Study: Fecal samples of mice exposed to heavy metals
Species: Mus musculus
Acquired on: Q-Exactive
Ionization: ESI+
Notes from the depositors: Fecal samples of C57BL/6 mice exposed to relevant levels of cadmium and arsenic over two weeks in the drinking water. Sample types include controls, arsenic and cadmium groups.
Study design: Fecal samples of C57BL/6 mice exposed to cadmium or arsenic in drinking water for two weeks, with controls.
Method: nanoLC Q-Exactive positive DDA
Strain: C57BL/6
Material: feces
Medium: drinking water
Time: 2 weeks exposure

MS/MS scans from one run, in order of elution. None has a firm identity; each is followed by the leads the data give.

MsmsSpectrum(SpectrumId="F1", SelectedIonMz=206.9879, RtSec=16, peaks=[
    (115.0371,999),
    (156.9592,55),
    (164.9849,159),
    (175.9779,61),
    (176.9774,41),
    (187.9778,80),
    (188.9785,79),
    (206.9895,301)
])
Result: Reads as inorganic or metal-containing ion.

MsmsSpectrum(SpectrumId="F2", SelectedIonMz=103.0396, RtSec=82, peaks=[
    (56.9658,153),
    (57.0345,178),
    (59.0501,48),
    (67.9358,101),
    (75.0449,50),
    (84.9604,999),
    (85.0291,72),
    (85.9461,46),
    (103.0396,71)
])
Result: C4H7O3+; most likely C4H6O3 as [M+H]+. No structure assigned. Much of the strong signal is not assigned to this ion.

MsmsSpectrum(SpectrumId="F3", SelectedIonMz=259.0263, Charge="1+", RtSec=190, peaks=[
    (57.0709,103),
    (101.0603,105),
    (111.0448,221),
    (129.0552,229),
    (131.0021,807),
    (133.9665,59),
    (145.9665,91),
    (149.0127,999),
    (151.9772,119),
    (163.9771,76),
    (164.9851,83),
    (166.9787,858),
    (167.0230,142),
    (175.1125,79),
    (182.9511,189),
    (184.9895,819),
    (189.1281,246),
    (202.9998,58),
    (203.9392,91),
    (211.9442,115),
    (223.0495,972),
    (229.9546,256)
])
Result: Reads as metal adduct ion.

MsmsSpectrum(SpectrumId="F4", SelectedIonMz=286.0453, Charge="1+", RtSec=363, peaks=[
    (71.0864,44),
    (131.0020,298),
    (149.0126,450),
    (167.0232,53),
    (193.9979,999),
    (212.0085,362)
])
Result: Reads as metal adduct ion.

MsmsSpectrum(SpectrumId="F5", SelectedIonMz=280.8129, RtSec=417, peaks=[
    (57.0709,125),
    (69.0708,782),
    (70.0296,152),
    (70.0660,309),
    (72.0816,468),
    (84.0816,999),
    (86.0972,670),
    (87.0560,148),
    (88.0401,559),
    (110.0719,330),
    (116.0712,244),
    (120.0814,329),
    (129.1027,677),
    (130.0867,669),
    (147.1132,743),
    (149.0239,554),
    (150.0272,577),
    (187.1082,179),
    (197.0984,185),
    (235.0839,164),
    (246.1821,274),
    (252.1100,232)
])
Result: Small ions: 72.0816 C4H10N+, 70.0660 C4H8N+, 70.0296 C3H4NO+, 69.0708 C5H9+, 57.0709 C4H9+. Commonly read as 70.0660 (proline immonium), though other structures fit. No confident formula. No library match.

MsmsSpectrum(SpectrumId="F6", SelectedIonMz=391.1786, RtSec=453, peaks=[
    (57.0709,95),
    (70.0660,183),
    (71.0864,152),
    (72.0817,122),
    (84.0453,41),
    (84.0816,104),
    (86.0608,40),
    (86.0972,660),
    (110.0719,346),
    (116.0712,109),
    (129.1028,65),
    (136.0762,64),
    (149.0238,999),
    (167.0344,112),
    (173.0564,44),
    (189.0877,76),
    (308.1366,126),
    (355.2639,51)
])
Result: Small ions: 129.1028 C6H13N2O+, 116.0712 C5H10NO2+, 110.0719 C5H8N3+, 86.0972 C5H12N+, 84.0816 C5H10N+, 72.0817 C4H10N+, 71.0864 C5H11+, 70.0660 C4H8N+, 57.0709 C4H9+. Commonly read as 110.0719 (histidine immonium), 86.0972 (leucine or isoleucine immonium), 70.0660 (proline immonium), though other structures fit. Candidate ion formulas, none certain: C19H24FN4O4+ (92% of fragment height). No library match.

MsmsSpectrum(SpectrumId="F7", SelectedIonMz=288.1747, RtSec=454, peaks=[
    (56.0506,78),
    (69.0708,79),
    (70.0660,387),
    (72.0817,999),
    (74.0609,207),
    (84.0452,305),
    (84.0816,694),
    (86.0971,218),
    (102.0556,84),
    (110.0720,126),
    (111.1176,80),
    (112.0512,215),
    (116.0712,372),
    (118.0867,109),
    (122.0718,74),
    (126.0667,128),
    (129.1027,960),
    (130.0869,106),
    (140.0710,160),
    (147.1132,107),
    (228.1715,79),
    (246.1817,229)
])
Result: Small ions: 147.1132 C6H15N2O2+, 130.0869 C6H12NO2+, 126.0667 C5H8N3O+, 118.0867 C5H12NO2+, 116.0712 C5H10NO2+, 112.0512 C4H6N3O+, 111.1176 C8H15+, 102.0556 C4H8NO2+, 86.0971 C5H12N+, 84.0816 C5H10N+, 84.0452 C4H6NO+, 74.0609 C3H8NO+, 72.0817 C4H10N+, 70.0660 C4H8N+, 69.0708 C5H9+, 56.0506 C3H6N+. Commonly read as 86.0971 (leucine or isoleucine immonium), 84.0816 (lysine or pipecolate immonium), 84.0452 (glutamate or glutamine fragment), though other structures fit. Candidate ion formulas, none certain: C13H26N3O2S+ (95% of fragment height). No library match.

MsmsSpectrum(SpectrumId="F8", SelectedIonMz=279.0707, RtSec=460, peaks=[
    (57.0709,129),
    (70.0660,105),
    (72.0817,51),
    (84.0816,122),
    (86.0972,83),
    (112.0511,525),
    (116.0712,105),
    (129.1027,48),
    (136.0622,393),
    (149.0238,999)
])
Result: Small ions: 116.0712 C5H10NO2+, 112.0511 C4H6N3O+, 72.0817 C4H10N+, 70.0660 C4H8N+, 57.0709 C4H9+. No confident formula. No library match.
